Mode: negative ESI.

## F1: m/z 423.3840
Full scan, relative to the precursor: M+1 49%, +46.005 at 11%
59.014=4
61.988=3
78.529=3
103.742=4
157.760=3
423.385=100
Ion formula probably C27H51O3-. This scan alone may not settle the call. RT = 4.5 min CE 30.

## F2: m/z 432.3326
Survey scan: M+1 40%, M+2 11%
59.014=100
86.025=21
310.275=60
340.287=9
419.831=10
Ion formula probably C23H46NO6-. This scan alone may not settle the call. RT = 4.5 min CE 30.
Peaks:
310.275: C19H36NO2-
86.025: C3H4NO2-
59.014: C2H3O2-

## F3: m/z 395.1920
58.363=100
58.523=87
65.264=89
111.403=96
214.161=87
Ion formula probably C17H31O10-. Another ion of the same compound would help confirm this. The spectrum may be mixed. RT = 4.5 min CE 30.

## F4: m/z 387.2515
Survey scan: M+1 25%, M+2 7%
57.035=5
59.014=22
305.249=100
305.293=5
Ion formula probably C24H35O4-. RT = 4.5 min CE 30.
Peaks:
305.249: C20H33O2- (C4H2O2 lost)
59.014: C2H3O2-
57.035: C3H5O-

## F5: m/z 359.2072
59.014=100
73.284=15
Ion formula C18H31O7-; adduct and structure open. This scan alone may not settle the call. The spectrum may be mixed. RT = 4.5 min CE 30.
Peaks:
59.014: C2H3O2-

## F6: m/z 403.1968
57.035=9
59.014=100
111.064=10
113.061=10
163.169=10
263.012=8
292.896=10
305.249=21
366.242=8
Ion formula probably C19H31O9-. This scan alone may not settle the call. The spectrum may be mixed. RT = 4.5 min CE 30.
Peaks:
113.061: C6H9O2-
59.014: C2H3O2-
57.035: C3H5O-

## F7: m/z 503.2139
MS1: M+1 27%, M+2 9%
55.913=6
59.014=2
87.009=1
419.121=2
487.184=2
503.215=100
Unknown. RT = 4.5 min CE 30.

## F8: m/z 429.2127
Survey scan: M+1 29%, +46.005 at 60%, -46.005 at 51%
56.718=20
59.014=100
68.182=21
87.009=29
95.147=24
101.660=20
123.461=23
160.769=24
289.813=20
Ion formula probably C21H33O9-. Some main peaks are unassigned, so the spectrum may be mixed. RT = 4.5 min CE 30.

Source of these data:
Sample origin: Caenorhabditis elegans
Instrument: Thermo Orbitrap ID-X Tribrid
This injection: material: whole worms (day 1 adults); method: negative mode lipidomics, C18; genotype: wild type; time: day 1 adult; medium: NGM plates with OP50, 51 mM NaCl; sample source: C.Elegans tissue
Title: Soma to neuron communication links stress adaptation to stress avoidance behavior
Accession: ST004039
